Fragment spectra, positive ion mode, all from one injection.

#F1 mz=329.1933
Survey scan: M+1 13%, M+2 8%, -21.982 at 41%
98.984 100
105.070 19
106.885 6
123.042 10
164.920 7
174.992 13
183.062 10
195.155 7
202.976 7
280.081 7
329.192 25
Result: Fragments with one fitting formula: 105.070 C8H9+. Tentative formulas, best first: C15H30NaO6+, score 0.26. Eluted at 441 s.

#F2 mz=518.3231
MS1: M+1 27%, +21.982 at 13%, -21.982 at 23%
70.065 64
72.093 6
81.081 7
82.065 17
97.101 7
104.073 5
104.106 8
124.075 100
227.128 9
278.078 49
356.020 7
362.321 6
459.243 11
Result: A weak lead: LPC 16:0, C24H50NO7P, [M+Na]+. This scan alone may not settle the call. Eluted at 442 s.
Assigned peaks: 70.065: C4H8N+ | 82.065: C5H8N+ | 97.101: C7H13+ | 104.106: C5H14NO+ | 124.075: C7H10NO+ | 227.128: C12H19O4+

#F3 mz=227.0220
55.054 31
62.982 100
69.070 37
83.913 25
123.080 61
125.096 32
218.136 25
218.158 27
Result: Fragments with one fitting formula: 69.070 C5H9+, 55.054 C4H7+. The spectrum may be mixed. Eluted at 444 s.

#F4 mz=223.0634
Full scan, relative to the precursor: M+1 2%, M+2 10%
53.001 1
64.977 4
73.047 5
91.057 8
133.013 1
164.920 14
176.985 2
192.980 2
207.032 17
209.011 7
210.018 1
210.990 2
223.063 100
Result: Likely siloxane background ion. Eluted at 445 s.

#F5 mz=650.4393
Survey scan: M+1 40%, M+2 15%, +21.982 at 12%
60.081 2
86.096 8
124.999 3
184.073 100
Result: A weak lead: PC 25:1;O, C33H65NO9P, [M]+. Eluted at 445 s.
Assigned peaks: 86.096: C5H12N+ | 184.073: C5H15NO4P+

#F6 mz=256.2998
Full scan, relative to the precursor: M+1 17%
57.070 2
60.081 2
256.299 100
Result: [M]+ of C17H38N; a weak lead is Trimethyltetradecylammonium, CCCCCCCCCCCCCC[N+](C)(C)C or something close to it. This scan alone may not settle the call. Eluted at 446 s.
Possible structures (probability): 0.53 Trimethyltetradecylammonium, CCCCCCCCCCCCCC[N+](C)(C)C as [M]+ | 0.03 N-propyltetradecan-2-amine, CCCCCCCCCCCCC(C)NCCC as [M+H]+ | 0.44 other
Assigned peaks: 57.070: C4H9+ | 60.081: C3H10N+ | 256.299: precursor

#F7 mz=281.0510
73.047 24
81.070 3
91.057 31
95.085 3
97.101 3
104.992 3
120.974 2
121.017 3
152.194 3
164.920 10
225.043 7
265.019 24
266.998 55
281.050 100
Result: Likely siloxane background ion. Eluted at 446 s.

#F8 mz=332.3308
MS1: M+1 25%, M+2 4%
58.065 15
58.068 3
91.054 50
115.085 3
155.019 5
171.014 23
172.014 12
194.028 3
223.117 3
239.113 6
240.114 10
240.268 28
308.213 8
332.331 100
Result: [M]+ of C23H42N; a weak lead is Benzyl-dimethyl-tetradecylammonium, CCCCCCCCCCCCCC[N+](C)(C)Cc1ccccc1 or something close to it. Eluted at 447 s.
Possible structures for C23H42N [M]+ (probability): 0.62 Benzyl-dimethyl-tetradecylammonium, CCCCCCCCCCCCCC[N+](C)(C)Cc1ccccc1 | 0.38 other
Assigned peaks: 58.065: C3H8N+ | 91.054: C7H7+ | 240.268: C16H34N+ | 332.331: precursor

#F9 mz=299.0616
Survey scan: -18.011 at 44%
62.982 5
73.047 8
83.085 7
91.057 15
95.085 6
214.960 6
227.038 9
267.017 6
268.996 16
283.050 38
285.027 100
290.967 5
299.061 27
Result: Fragments with one fitting formula: 95.085 C7H11+, 83.085 C6H11+. Eluted at 447 s.

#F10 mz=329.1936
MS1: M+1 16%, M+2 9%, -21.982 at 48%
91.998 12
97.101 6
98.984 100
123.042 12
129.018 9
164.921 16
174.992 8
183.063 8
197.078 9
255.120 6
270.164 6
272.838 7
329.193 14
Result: Fragments with one fitting formula: 129.018 C5H5O4+, 97.101 C7H13+. Tentative formulas, best first: C15H30NaO6+, score 0.10. Eluted at 448 s.

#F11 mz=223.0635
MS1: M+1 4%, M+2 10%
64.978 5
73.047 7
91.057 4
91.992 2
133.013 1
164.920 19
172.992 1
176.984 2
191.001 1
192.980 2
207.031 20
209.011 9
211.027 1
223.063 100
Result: Likely siloxane background ion. Eluted at 451 s.

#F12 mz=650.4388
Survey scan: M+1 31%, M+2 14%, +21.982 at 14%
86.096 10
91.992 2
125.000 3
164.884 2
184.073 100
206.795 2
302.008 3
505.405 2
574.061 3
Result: A weak lead: PC 25:1;O, C33H65NO9P, [M]+. Eluted at 451 s.
Assigned peaks: 86.096: C5H12N+ | 184.073: C5H15NO4P+

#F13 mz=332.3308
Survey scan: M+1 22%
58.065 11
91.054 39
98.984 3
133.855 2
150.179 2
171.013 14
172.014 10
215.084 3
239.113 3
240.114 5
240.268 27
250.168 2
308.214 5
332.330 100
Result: [M]+ of C23H42N; a weak lead is Benzyl-dimethyl-tetradecylammonium, CCCCCCCCCCCCCC[N+](C)(C)Cc1ccccc1 or something close to it. Eluted at 454 s.
Possible structures for C23H42N [M]+ (probability): 0.61 Benzyl-dimethyl-tetradecylammonium, CCCCCCCCCCCCCC[N+](C)(C)Cc1ccccc1 | 0.39 other
Assigned peaks: 58.065: C3H8N+ | 91.054: C7H7+ | 240.268: C16H34N+ | 332.330: precursor

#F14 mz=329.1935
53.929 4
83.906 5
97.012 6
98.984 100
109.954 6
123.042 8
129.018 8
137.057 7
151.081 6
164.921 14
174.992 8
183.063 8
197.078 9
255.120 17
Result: Fragments with one fitting formula: 129.018 C5H5O4+. Tentative formulas, best first: C15H30NaO6+, score 0.24. The spectrum may be mixed. Eluted at 454 s.

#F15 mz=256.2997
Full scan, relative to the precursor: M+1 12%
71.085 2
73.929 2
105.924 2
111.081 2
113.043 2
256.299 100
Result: Best ion formula, uncertain: C17H38N+. Eluted at 454 s.

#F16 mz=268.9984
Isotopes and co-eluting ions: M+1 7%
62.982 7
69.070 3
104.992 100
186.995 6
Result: Reads as salt cluster ion (C6H9O6Na4+). Eluted at 456 s.

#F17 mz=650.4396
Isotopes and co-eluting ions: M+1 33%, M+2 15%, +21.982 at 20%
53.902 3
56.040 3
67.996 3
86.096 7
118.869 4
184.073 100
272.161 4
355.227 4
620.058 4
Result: Probably PC 25:1;O, C33H64NO9P, as [M+H]+. Eluted at 458 s.
Assigned peaks: 86.096: C5H12N+ | 184.073: C5H15NO4P+

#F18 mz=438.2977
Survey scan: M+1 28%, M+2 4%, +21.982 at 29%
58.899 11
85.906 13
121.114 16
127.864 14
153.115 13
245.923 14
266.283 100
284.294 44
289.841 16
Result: Probably LPE O-16:1, C21H44NO6P, as [M+H]+. This scan alone may not settle the call. Eluted at 458 s.
Assigned peaks: 266.283: C18H36N+ | 284.294: C18H38NO+

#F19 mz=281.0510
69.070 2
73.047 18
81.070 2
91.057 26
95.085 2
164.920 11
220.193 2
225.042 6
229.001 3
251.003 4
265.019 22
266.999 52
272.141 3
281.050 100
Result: Likely siloxane background ion. Eluted at 459 s.

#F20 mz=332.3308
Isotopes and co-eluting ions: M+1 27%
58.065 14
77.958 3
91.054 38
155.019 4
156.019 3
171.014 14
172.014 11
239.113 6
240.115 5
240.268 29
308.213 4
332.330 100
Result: [M]+ of C23H42N; a weak lead is Benzyl-dimethyl-tetradecylammonium, CCCCCCCCCCCCCC[N+](C)(C)Cc1ccccc1 or something close to it. Eluted at 460 s.
Possible structures for C23H42N [M]+ (probability): 0.62 Benzyl-dimethyl-tetradecylammonium, CCCCCCCCCCCCCC[N+](C)(C)Cc1ccccc1 | 0.38 other
Assigned peaks: 58.065: C3H8N+ | 91.054: C7H7+ | 240.268: C16H34N+ | 332.330: precursor

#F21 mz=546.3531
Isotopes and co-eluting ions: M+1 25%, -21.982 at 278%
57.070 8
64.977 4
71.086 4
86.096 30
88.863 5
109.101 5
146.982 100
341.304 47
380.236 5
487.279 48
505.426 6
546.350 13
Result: C26H54NNaO7P+; most likely C26H54NO7P as [M+Na]+. No structure assigned. Class: Glycerophospholipids. Eluted at 462 s.
Assigned peaks: 57.070: C4H9+ | 71.086: C5H11+ | 86.096: C5H12N+ | 109.101: C8H13+ | 146.982: C2H5NaO4P+ | 341.304: C21H41O3+ | 487.279: C23H45NaO7P+ | 546.350: precursor

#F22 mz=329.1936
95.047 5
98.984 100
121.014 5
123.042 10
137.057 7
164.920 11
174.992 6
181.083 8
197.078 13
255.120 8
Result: Tentative formulas, best first: C15H30NaO6+, score 0.15. The spectrum may be mixed. Eluted at 462 s.

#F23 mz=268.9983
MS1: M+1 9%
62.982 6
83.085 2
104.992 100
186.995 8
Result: Reads as salt cluster ion (C6H9O6Na4+). Eluted at 462 s.

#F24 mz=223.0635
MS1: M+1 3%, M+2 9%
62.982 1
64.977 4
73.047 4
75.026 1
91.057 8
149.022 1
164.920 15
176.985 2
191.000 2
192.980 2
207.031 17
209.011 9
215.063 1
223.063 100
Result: Likely siloxane background ion. Eluted at 464 s.

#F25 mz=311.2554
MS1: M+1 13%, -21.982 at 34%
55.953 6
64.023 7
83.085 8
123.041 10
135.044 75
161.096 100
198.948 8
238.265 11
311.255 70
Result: Fragments with one fitting formula: 83.085 C6H11+. Tentative formulas, best first: C17H36NaO3+, score 0.19. Eluted at 464 s.

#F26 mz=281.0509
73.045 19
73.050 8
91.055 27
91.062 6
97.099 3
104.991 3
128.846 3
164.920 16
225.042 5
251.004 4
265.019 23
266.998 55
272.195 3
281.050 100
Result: Likely siloxane background ion. Eluted at 465 s.

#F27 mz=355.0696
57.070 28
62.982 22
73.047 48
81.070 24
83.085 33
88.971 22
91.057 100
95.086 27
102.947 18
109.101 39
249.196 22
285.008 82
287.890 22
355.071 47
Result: Likely metal adduct ion. This scan alone may not settle the call. Eluted at 466 s.

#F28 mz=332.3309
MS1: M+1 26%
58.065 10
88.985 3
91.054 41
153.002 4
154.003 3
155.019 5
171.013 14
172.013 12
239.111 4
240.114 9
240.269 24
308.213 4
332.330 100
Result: [M]+ of C23H42N; a weak lead is Benzyl-dimethyl-tetradecylammonium, CCCCCCCCCCCCCC[N+](C)(C)Cc1ccccc1 or something close to it. Class: Benzene and substituted derivatives. Eluted at 466 s.
Possible structures for C23H42N [M]+ (probability): 0.62 Benzyl-dimethyl-tetradecylammonium, CCCCCCCCCCCCCC[N+](C)(C)Cc1ccccc1 | 0.38 other
Assigned peaks: 58.065: C3H8N+ | 91.054: C7H7+ | 240.269: C16H34N+ | 332.330: precursor

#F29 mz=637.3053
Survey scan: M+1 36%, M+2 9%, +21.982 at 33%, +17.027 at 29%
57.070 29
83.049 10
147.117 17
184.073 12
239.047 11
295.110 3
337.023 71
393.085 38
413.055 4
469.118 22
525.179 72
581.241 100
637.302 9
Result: Tentatively CC(C)(C)c1ccc(OP2(=O)OCC3(CO2)COP(=O)(Oc2ccc(C(C)(C)C)cc2C(C)(C)C)OC3)c(C(C)(C)C)c1 (C33H50O8P2, [M+H]+). Class: Organic phosphoric acids and derivatives. Eluted at 467 s.
Possible structures for C33H50O8P2 [M+H]+ (probability): 0.65 CC(C)(C)c1ccc(OP2(=O)OCC3(CO2)COP(=O)(Oc2ccc(C(C)(C)C)cc2C(C)(C)C)OC3)c(C(C)(C)C)c1 | 0.35 other
Assigned peaks: 57.070: C4H9+ | 83.049: C5H7O+ | 147.117: C11H15+ | 184.073: C9H12O4+• | 239.047: C11H12O4P+ | 337.023: C11H15O8P2+ | 393.085: C15H23O8P2+ | 413.055: C17H19O8P2+ | 469.118: C21H27O8P2+ | 525.179: C25H35O8P2+ | 581.241: C29H43O8P2+ | 637.302: precursor

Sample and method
Source: Homo sapiens
Acquired on: Thermo Q Exactive Orbitrap
Time: 24 hours
Genotype: wild type
Method: reversed phase C18, positive mode
Material: lung cancer cells
Strain: A549
Sample metadata: treatment: 10pc FBS and [U-13C6] glucose
Dataset: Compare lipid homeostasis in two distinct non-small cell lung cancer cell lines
